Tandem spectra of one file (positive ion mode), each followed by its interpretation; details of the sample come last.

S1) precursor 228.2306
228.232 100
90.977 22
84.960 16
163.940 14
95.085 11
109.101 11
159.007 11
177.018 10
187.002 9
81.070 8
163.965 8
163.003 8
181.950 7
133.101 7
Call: Tentative composition C14H30NO+. The call may need more than this one scan. tR 4.6 min.

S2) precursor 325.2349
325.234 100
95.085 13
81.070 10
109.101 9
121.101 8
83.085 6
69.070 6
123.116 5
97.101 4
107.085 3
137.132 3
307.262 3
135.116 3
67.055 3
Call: Tentative composition C17H34NaO4+. (p = 0.76). tR 4.6 min.
Peak assignments: m/z 325.234 precursor | m/z 137.132 C10H17+ (loss of C7H17NaO4) | m/z 135.116 C10H15+ (loss of C7H19NaO4) | m/z 123.116 C9H15+ | m/z 109.101 C8H13+ | m/z 107.085 C8H11+ | m/z 97.101 C7H13+ | m/z 95.085 C7H11+ | m/z 83.085 C6H11+ | m/z 81.070 C6H9+ | m/z 69.070 C5H9+ | m/z 67.055 C5H7+

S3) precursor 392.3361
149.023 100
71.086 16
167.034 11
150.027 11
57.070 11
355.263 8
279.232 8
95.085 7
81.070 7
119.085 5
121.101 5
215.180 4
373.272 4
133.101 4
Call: Small ions: 119.085 C9H11+, 95.085 C7H11+, 81.070 C6H9+, 71.086 C5H11+, 57.070 C4H9+. Formula: undetermined. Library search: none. tR 4.4 min.

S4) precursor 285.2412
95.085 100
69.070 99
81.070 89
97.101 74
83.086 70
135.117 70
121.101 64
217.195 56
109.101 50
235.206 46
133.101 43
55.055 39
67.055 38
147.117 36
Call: Ion formula C17H33O3+; adduct and structure open. Likely class: Fatty Acyls. (p = 1.00). tR 4.6 min.
Peak assignments: m/z 235.206 C16H27O+ (loss of CH6O2) | m/z 217.195 C16H25+ (loss of CH8O3) | m/z 147.117 C11H15+ (loss of C6H18O3) | m/z 135.117 C10H15+ (loss of C7H18O3) | m/z 109.101 C8H13+ (loss of C9H20O3) | m/z 97.101 C7H13+ (loss of C10H20O3) | m/z 95.085 C7H11+ (loss of C10H22O3) | m/z 83.086 C6H11+ | m/z 81.070 C6H9+ | m/z 69.070 C5H9+ | m/z 67.055 C5H7+ | m/z 55.055 C4H7+

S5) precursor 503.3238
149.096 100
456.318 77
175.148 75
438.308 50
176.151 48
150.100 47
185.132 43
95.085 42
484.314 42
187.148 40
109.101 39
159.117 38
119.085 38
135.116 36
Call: Small ions: 159.117 C12H15+, 135.116 C10H15+, 119.085 C9H11+, 109.101 C8H13+, 95.085 C7H11+. Formula: undetermined. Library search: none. tR 4.7 min.

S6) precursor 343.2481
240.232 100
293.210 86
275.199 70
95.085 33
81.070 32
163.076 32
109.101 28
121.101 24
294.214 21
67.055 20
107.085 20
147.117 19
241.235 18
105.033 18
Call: C19H35O5+; most likely C19H34O5 as [M+H]+. No structure assigned. (p = 0.85). tR 4.3 min.
Peak assignments: m/z 293.210 C18H29O3+ (loss of CH6O2) | m/z 275.199 C18H27O2+ (loss of CH8O3) | m/z 163.076 C10H11O2+ (loss of C9H24O3) | m/z 147.117 C11H15+ (loss of C8H20O5) | m/z 109.101 C8H13+ | m/z 107.085 C8H11+ | m/z 105.033 C7H5O+ | m/z 95.085 C7H11+ | m/z 81.070 C6H9+ | m/z 67.055 C5H7+

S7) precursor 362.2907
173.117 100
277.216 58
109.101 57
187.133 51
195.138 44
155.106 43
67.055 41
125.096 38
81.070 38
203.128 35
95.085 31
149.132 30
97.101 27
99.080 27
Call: C19H40NO5+; most likely C19H36O5 as [M+NH4]+. No structure assigned. (p = 0.97). tR 4.5 min.
Peak assignments: m/z 277.216 C18H29O2+ (loss of CH11NO3) | m/z 203.128 C10H19O4+ (loss of C9H21NO) | m/z 195.138 C12H19O2+ (loss of C7H21NO3) | m/z 187.133 C10H19O3+ (loss of C9H21NO2) | m/z 173.117 C9H17O3+ (loss of C10H23NO2) | m/z 155.106 C9H15O2+ | m/z 149.132 C11H17+ | m/z 125.096 C8H13O+ | m/z 109.101 C8H13+ | m/z 99.080 C6H11O+ | m/z 97.101 C7H13+ | m/z 95.085 C7H11+ | m/z 81.070 C6H9+ | m/z 67.055 C5H7+

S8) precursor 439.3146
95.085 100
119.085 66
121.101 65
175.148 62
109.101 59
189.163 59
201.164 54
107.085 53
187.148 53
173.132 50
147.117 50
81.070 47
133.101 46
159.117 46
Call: Tentative composition C24H43N2O5+. This ion alone may not settle the call. (p = 0.52). tR 4.4 min.
Peak assignments: m/z 201.164 C15H21+ | m/z 189.163 C14H21+ | m/z 187.148 C14H19+ | m/z 175.148 C13H19+ | m/z 173.132 C13H17+ | m/z 159.117 C12H15+ | m/z 147.117 C11H15+ | m/z 119.085 C9H11+ | m/z 109.101 C8H13+ | m/z 107.085 C8H11+ | m/z 95.085 C7H11+ | m/z 81.070 C6H9+

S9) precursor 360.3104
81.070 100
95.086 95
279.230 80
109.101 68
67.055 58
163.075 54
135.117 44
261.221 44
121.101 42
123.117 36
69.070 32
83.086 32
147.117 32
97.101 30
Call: C20H42NO4+; most likely C20H38O4 as [M+NH4]+. No structure assigned. (p = 0.86). tR 4.6 min.
Peak assignments: m/z 279.230 C18H31O2+ (loss of C2H11NO2) | m/z 261.221 C18H29O+ (loss of C2H13NO3) | m/z 147.117 C11H15+ | m/z 135.117 C10H15+ | m/z 123.117 C9H15+ | m/z 109.101 C8H13+ | m/z 97.101 C7H13+ | m/z 95.086 C7H11+ | m/z 83.086 C6H11+ | m/z 81.070 C6H9+ | m/z 69.070 C5H9+ | m/z 67.055 C5H7+

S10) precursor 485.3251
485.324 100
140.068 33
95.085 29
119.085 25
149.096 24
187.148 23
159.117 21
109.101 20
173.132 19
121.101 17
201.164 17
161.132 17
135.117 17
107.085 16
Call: Ion formula C30H45O5+; adduct and structure open. This scan alone may not settle the call. (p = 0.95). tR 4.6 min.
Peak assignments: m/z 485.324 precursor | m/z 201.164 C15H21+ | m/z 187.148 C14H19+ | m/z 173.132 C13H17+ | m/z 161.132 C12H17+ | m/z 159.117 C12H15+ | m/z 149.096 C10H13O+ | m/z 135.117 C10H15+ | m/z 119.085 C9H11+ | m/z 109.101 C8H13+ | m/z 107.085 C8H11+ | m/z 95.085 C7H11+

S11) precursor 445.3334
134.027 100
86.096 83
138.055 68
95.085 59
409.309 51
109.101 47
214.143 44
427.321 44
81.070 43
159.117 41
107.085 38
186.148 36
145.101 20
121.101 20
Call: Mass differences fit H2O to 427.321. Small ions: 159.117 C12H15+, 145.101 C11H13+, 109.101 C8H13+, 107.085 C8H11+, 95.085 C7H11+, 86.096 C5H12N+, 81.070 C6H9+. Commonly read as 86.096 (leucine or isoleucine immonium), though other structures fit. Formula: undetermined. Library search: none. tR 4.6 min.

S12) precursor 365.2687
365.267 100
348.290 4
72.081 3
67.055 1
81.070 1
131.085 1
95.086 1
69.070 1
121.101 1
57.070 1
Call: Tentative composition C22H37O4+. This scan alone may not settle the call. tR 4.6 min.

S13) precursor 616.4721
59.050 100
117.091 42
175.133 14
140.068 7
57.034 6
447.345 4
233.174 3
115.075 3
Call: Small ions: 59.050 C3H7O+, 57.034 C3H5O+. Formula: undetermined. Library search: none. tR 4.6 min.

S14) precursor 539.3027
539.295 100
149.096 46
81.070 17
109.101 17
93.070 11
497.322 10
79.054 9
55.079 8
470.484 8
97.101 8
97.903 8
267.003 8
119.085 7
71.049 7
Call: Small ions: 109.101 C8H13+, 97.101 C7H13+, 93.070 C7H9+, 81.070 C6H9+, 79.054 C6H7+. Formula: undetermined. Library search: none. tR 4.4 min.

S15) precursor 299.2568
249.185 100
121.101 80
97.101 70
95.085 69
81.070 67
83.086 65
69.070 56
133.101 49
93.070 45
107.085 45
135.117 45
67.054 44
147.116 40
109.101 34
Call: Ion formula C18H35O3+; adduct and structure open. (p = 0.99). tR 4.5 min.
Peak assignments: m/z 147.116 C11H15+ (loss of C7H20O3) | m/z 135.117 C10H15+ (loss of C8H20O3) | m/z 109.101 C8H13+ (loss of C10H22O3) | m/z 107.085 C8H11+ (loss of C10H24O3) | m/z 97.101 C7H13+ | m/z 95.085 C7H11+ | m/z 93.070 C7H9+ | m/z 83.086 C6H11+ | m/z 81.070 C6H9+ | m/z 69.070 C5H9+ | m/z 67.054 C5H7+

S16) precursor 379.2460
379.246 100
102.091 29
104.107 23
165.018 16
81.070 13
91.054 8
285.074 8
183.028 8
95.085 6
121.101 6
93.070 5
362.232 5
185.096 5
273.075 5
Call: Small ions: 104.107 C5H14NO+, 95.085 C7H11+, 93.070 C7H9+, 91.054 C7H7+, 81.070 C6H9+. Commonly read as 104.107 (choline), 91.054 (benzyl or tropylium), though other structures fit. Formula: undetermined. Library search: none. tR 4.5 min.

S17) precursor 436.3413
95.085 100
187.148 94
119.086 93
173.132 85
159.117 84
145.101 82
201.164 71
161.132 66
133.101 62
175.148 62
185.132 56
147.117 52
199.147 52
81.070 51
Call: C26H46NO4+; most likely C26H42O4 as [M+NH4]+. No structure assigned. This scan alone may not settle the call. (p = 0.85). tR 4.7 min.
Peak assignments: m/z 201.164 C15H21+ | m/z 199.147 C15H19+ | m/z 187.148 C14H19+ | m/z 185.132 C14H17+ | m/z 175.148 C13H19+ | m/z 173.132 C13H17+ | m/z 161.132 C12H17+ | m/z 159.117 C12H15+ | m/z 147.117 C11H15+ | m/z 145.101 C11H13+ | m/z 119.086 C9H11+ | m/z 95.085 C7H11+ | m/z 81.070 C6H9+
Possible structures for C26H42O4 [M+NH4]+ (probability): CCC1C(=O)C2C3CCC(C(C)CCC(=O)O)C3(C)CCC2C2(C)CCC(O)CC12, p=11% | COC(=O)CCC(C)C1CCC2C3CCC4CC(OC)CCC4(C)C3CC(=O)C12C, p=5% | CCOC(=O)CCC(C)C1CCC2C3CCC4CC(O)CCC4(C)C3CC(=O)C12C (in silico), p=5% | CC(=O)OC1CCC2(C)C(CCC3C2CCC2(C)C(C(C)CCC(=O)O)CCC32)C1, p=3% | something else, p=76%

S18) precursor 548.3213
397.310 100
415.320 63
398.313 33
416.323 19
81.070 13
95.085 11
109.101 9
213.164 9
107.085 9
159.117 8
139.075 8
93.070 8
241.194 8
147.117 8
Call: C27H50NO8S+; most likely C27H46O8S as [M+NH4]+. No structure assigned. tR 4.4 min.

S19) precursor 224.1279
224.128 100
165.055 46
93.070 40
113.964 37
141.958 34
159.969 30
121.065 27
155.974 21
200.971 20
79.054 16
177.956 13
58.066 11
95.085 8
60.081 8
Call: Ion formula C12H18NO3+; adduct and structure open. tR 4.5 min.

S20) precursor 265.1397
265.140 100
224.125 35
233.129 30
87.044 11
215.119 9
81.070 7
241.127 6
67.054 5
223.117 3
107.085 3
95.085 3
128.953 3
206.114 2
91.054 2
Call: Ion formula C13H22NaO4+; adduct and structure open. This ion alone may not settle the call. tR 4.4 min.

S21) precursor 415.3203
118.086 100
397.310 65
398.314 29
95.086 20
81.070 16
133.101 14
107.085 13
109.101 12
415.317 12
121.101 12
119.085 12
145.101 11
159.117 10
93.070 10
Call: Ion formula C27H43O3+; adduct and structure open. (p = 1.00). tR 4.4 min.
Peak assignments: m/z 415.317 precursor | m/z 397.310 C27H41O2+ (loss of H2O) | m/z 159.117 C12H15+ | m/z 145.101 C11H13+ | m/z 119.085 C9H11+ | m/z 109.101 C8H13+ | m/z 107.085 C8H11+ | m/z 95.086 C7H11+ | m/z 93.070 C7H9+ | m/z 81.070 C6H9+

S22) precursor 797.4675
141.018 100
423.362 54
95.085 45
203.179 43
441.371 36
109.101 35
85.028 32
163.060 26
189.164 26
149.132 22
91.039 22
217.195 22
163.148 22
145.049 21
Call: [M+H]+ of C42H68O14; a weak lead is Soyasaponin III, CC1(C)CC(O)C2(C)CCC3(C)C(=CCC4C5(C)CCC(OC6OC(C(=O)O)C(O)C(O)C6OC6OC(CO)C(O)C(O)C6O)C(C)(CO)C5CCC43C)C2C1 or something close to it. (p = 0.52). tR 4.4 min.
Peak assignments: m/z 441.371 C30H49O2+ | m/z 423.362 C30H47O+ | m/z 217.195 C16H25+ | m/z 203.179 C15H23+ | m/z 189.164 C14H21+ | m/z 163.148 C12H19+ | m/z 163.060 C6H11O5+ | m/z 149.132 C11H17+ | m/z 145.049 C6H9O4+ | m/z 141.018 C6H5O4+ | m/z 109.101 C8H13+ | m/z 95.085 C7H11+ | m/z 91.039 C3H7O3+ | m/z 85.028 C4H5O2+
Possible structures for C42H68O14 [M+H]+ (probability): Soyasaponin III, CC1(C)CC(O)C2(C)CCC3(C)C(=CCC4C5(C)CCC(OC6OC(C(=O)O)C(O)C(O)C6OC6OC(CO)C(O)C(O)C6O)C(C)(CO)C5CCC43C)C2C1, p=29% | something else, p=71%

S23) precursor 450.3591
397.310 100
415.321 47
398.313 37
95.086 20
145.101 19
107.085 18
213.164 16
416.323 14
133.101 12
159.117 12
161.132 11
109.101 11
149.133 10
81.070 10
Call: C27H48NO4+; most likely C27H44O4 as [M+NH4]+. No structure assigned. Likely class: Steroids and steroid derivatives. (p = 0.88). tR 4.4 min.
Peak assignments: m/z 415.321 C27H43O3+ (loss of H2O + NH3) | m/z 397.310 C27H41O2+ (loss of 2 H2O + NH3) | m/z 213.164 C16H21+ | m/z 161.132 C12H17+ | m/z 159.117 C12H15+ | m/z 149.133 C11H17+ | m/z 145.101 C11H13+ | m/z 109.101 C8H13+ | m/z 107.085 C8H11+ | m/z 95.086 C7H11+ | m/z 81.070 C6H9+
Possible structures for C27H44O4 [M+NH4]+ (probability): 3beta,7alpha-Dihydroxy-5-cholestenoate, CC(CCCC(C)C1CCC2C3C(O)C=C4CC(O)CCC4(C)C3CCC12C)C(=O)O, p=17% | CC(CCCC(C)C1CCC2C3=CCC4CC(O)CCC4(C)C3CC(O)C21C)C(=O)O (in silico), p=3% | something else, p=80%

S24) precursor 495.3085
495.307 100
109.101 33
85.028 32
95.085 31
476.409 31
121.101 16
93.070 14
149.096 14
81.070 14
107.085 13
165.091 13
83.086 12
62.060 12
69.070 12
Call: C29H44NaO5+; most likely C29H44O5 as [M+Na]+. No structure assigned. This ion alone may not settle the call. (p = 0.73). tR 4.6 min.
Peak assignments: m/z 495.307 precursor | m/z 165.091 C10H13O2+ | m/z 149.096 C10H13O+ | m/z 109.101 C8H13+ | m/z 107.085 C8H11+ | m/z 95.085 C7H11+ | m/z 93.070 C7H9+ | m/z 85.028 C4H5O2+ | m/z 83.086 C6H11+ | m/z 81.070 C6H9+ | m/z 69.070 C5H9+

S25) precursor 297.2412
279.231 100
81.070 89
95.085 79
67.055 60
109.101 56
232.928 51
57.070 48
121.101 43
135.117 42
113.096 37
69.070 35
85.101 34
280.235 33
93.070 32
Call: Ion formula C18H33O3+; adduct and structure open. This scan alone may not settle the call. (p = 0.96). tR 4.4 min.
Peak assignments: m/z 279.231 C18H31O2+ (loss of H2O) | m/z 135.117 C10H15+ (loss of C8H18O3) | m/z 113.096 C7H13O+ (loss of C11H20O2) | m/z 109.101 C8H13+ (loss of C10H20O3) | m/z 95.085 C7H11+ | m/z 93.070 C7H9+ | m/z 85.101 C6H13+ | m/z 81.070 C6H9+ | m/z 69.070 C5H9+ | m/z 67.055 C5H7+ | m/z 57.070 C4H9+

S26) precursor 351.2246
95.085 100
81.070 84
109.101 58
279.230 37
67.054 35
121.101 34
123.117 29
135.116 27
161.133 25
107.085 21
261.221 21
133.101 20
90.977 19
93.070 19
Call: Small ions: 135.116 C10H15+, 123.117 C9H15+, 109.101 C8H13+, 107.085 C8H11+, 95.085 C7H11+, 93.070 C7H9+, 81.070 C6H9+, 67.054 C5H7+. Tentative formulas, best first: C19H31N2O4+ (96% of fragment height). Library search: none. tR 4.6 min.

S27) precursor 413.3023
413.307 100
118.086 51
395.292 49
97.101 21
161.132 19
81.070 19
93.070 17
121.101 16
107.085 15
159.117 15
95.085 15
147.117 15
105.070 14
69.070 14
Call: Tentative composition C27H41O3+. This scan alone may not settle the call. (p = 0.87). tR 4.3 min.
Peak assignments: m/z 413.307 precursor | m/z 395.292 C27H39O2+ (loss of H2O) | m/z 161.132 C12H17+ | m/z 159.117 C12H15+ | m/z 147.117 C11H15+ | m/z 107.085 C8H11+ | m/z 105.070 C8H9+ | m/z 97.101 C7H13+ | m/z 95.085 C7H11+ | m/z 93.070 C7H9+ | m/z 81.070 C6H9+ | m/z 69.070 C5H9+

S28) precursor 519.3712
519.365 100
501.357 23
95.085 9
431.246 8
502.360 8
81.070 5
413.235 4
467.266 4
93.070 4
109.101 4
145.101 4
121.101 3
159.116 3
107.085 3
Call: Tentative composition C31H51O6+. This scan alone may not settle the call. (p = 0.72). tR 4.5 min.
Peak assignments: m/z 519.365 precursor | m/z 501.357 C31H49O5+ (loss of H2O) | m/z 159.116 C12H15+ | m/z 145.101 C11H13+ | m/z 109.101 C8H13+ | m/z 107.085 C8H11+ | m/z 95.085 C7H11+ | m/z 93.070 C7H9+ | m/z 81.070 C6H9+

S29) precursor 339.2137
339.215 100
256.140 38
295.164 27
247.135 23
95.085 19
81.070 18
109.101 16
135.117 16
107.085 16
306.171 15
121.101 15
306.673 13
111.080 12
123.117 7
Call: Small ions: 135.117 C10H15+, 123.117 C9H15+, 109.101 C8H13+, 107.085 C8H11+, 95.085 C7H11+, 81.070 C6H9+. Formula: undetermined. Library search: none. tR 4.5 min.

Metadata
Organism: Mus musculus
Acquired on: Q Exactive
Strain: C57BL/6N
Method: C18 UHPLC, Q Exactive, positive mode
Material: feces
Dataset: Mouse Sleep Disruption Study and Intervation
